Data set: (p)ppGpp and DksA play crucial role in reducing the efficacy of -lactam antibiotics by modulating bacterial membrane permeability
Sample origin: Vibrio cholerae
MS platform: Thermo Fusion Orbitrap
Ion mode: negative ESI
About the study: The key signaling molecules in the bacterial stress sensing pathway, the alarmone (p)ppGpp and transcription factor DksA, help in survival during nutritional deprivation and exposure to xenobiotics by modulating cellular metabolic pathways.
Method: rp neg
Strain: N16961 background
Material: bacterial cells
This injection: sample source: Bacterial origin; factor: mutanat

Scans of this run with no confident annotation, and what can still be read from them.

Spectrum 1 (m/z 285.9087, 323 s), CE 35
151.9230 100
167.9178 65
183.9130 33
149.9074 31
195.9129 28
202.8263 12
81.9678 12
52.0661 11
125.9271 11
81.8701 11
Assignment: Reads as inorganic or metal-containing ion. (p = 0.80)

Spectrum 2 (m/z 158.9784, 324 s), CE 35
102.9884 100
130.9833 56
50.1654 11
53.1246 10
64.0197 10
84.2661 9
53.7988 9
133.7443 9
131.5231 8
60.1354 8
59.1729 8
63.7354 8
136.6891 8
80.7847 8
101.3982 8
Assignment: Probably not a sample metabolite as such: magnesium adduct ion, MgC3H3O6-. A better scan would help confirm this. (p = 0.84)

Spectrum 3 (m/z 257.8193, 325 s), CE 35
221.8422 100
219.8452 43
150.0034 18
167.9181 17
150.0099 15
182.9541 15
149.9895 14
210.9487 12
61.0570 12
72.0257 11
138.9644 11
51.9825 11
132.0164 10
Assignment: Reads as inorganic or metal-containing ion. (p = 0.80)
